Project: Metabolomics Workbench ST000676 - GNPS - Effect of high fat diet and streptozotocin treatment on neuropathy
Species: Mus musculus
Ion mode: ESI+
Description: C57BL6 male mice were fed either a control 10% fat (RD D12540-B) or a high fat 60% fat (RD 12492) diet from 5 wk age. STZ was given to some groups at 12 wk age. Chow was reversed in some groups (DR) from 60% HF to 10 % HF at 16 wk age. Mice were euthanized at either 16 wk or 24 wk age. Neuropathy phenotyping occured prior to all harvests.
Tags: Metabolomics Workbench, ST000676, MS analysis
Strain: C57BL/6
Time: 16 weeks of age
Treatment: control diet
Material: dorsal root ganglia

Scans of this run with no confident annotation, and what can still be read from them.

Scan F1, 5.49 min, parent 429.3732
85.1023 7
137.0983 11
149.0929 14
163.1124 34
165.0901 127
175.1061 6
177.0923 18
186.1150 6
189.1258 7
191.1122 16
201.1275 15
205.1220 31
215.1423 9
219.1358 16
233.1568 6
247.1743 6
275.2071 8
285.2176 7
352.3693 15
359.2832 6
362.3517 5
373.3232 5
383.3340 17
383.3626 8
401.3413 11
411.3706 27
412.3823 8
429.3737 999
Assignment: The ion is C29H49O2+. Likely class: Prenol lipids. A better scan would help confirm this.
Peaks:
- 163.1124 C11H15O+
- 165.0901 C10H13O2+
- 201.1275 C14H17O+
- 205.1220 C13H17O2+
- 215.1423 C15H19O+
- 401.3413 C27H45O2+
- 429.3737 precursor
Candidates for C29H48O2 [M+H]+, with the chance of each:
- Cc1c(C)c2c(c(C)c1O)C=CC(C)(CCCC(C)CCCC(C)CCCC(C)C)O2 0.24
- C=C(C)C(CCC(C)CCCC(C)C)CCC1(C)CCc2c(C)c(O)c(C)c(C)c2O1 0.04
- something else 0.72

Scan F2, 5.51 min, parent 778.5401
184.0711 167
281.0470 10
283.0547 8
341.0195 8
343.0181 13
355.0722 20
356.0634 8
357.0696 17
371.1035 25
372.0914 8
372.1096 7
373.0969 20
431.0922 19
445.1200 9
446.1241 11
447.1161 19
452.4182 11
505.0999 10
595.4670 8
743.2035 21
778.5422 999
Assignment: The ion is C44H77NO8P+.

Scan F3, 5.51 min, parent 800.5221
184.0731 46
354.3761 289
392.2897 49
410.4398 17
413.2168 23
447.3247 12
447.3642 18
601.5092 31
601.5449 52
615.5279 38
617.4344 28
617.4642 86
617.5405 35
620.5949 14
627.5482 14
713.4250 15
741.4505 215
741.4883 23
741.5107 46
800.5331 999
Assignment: Ion formula probably C44H76NNaO8P+. A better scan would help confirm this.

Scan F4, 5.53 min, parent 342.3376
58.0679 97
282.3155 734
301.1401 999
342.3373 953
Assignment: Ion formula probably C21H44NO2+.

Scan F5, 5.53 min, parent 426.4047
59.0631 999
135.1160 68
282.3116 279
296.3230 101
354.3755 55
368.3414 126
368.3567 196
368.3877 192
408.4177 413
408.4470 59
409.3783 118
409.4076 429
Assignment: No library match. No formula scored well. Mass differences fit NH3 to 409.3783. Small ions: 135.1160 C10H15+.

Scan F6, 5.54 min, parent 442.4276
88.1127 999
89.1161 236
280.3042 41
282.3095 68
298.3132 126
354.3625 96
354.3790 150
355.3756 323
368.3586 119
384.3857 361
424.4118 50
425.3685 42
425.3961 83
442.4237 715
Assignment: Ion formula probably C27H56NO3+. A better scan would help confirm this.

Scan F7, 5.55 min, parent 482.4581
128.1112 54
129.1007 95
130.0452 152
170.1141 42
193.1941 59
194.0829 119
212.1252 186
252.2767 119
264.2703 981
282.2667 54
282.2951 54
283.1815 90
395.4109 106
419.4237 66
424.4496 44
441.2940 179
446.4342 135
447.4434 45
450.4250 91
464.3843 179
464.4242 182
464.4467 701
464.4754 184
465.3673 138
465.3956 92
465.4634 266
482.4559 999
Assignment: The ion is C30H60NO3+. A better scan would help confirm this.

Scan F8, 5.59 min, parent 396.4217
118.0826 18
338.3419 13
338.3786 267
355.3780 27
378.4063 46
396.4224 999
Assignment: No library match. Formula candidates: C26H54NO+, score 0.62. Top candidate: [M+H]+ of C26H53NO. If C26H54NO+: peaks explained: 338.3786 C23H48N+, 338.3419 C22H44NO+.

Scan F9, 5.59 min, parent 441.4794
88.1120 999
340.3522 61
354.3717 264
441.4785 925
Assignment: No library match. Formula candidates: C28H61N2O+, score 0.52. Top candidate: [M+H]+ of C28H60N2O. If C28H61N2O+: main product ions: 354.3717 C23H48NO+, 88.1120 C5H14N+.

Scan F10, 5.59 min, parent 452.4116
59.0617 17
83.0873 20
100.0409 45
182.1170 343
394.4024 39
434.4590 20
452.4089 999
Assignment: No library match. Formula candidates: C28H54NO3+, score 0.57. Top candidate: [M+H]+ of C28H53NO3. If C28H54NO3+: fragment formulas: 394.4024 C26H52NO+, 182.1170 C10H16NO2+.

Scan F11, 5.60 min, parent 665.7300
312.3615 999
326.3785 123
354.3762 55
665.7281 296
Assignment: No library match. Formula candidates: C44H93N2O+, score 0.33.

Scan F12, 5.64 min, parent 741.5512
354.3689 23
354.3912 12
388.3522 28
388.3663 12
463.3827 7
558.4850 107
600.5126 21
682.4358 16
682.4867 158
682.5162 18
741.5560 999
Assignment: Probably SM 34:1;O3, C39H79N2O7P, as [M+Na]+. A better scan would help confirm this.
Peaks:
- 388.3522 C24H47NNaO+
- 600.5126 C35H71NO4P+
- 741.5560 precursor

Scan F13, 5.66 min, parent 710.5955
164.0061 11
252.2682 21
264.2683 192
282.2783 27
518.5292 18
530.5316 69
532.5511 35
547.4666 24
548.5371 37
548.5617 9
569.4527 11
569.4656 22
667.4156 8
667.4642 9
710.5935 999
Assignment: Ion C42H80NO7+, likely [M+H-H2O]+ of C42H81NO8; structure open. A better scan would help confirm this.
Peaks:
- 252.2682 C17H34N+
- 264.2683 C18H34N+
- 282.2783 C18H36NO+
- 518.5292 C35H68NO+
- 530.5316 C36H68NO+
- 548.5371 C36H70NO2+
- 710.5935 precursor

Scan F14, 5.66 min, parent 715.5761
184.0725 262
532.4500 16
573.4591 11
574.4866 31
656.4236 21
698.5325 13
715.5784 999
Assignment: Probably SM 35:2;O2, C40H79N2O6P, as [M+H]+.
Peaks:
- 184.0725 C5H15NO4P+
- 532.4500 C30H63NO4P+
- 715.5784 precursor

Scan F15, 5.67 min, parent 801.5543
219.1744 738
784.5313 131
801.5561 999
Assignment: [M+NH4]+ of C48H69N3O6; best candidate, uncertain: Irganox 3114, CC(C)(C)c1cc(Cn2c(=O)n(Cc3cc(C(C)(C)C)c(O)c(C(C)(C)C)c3)c(=O)n(Cc3cc(C(C)(C)C)c(O)c(C(C)(C)C)c3)c2=O)cc(C(C)(C)C)c1O. Likely class: Benzene and substituted derivatives.
Peaks:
- 219.1744 C15H23O+
- 801.5561 precursor
Candidates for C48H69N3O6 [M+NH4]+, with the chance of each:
- Irganox 3114, CC(C)(C)c1cc(Cn2c(=O)n(Cc3cc(C(C)(C)C)c(O)c(C(C)(C)C)c3)c(=O)n(Cc3cc(C(C)(C)C)c(O)c(C(C)(C)C)c3)c2=O)cc(C(C)(C)C)c1O 0.65
- something else 0.35

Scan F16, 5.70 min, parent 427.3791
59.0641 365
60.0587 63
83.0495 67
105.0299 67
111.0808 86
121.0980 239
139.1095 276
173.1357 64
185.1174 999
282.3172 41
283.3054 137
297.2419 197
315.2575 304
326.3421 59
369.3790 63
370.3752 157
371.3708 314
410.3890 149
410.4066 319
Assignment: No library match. No formula scored well. Small ions: 111.0808 C7H11O+, 83.0495 C5H7O+.

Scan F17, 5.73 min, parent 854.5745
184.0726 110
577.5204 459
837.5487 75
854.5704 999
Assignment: Ion formula probably C43H85NO13P+.
Peaks:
- 184.0726 C5H15NO4P+
- 837.5487 C43H82O13P+
- 854.5704 precursor

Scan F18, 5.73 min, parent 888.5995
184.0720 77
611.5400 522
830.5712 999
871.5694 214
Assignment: Ion formula probably C47H87NO12P+. A better scan would help confirm this.

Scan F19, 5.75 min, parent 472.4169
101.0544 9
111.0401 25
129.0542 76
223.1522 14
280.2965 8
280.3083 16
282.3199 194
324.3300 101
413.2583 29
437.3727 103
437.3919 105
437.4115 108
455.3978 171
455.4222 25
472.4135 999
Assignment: Ion formula probably C31H54NO2+. Another ion of the same compound would help confirm this.
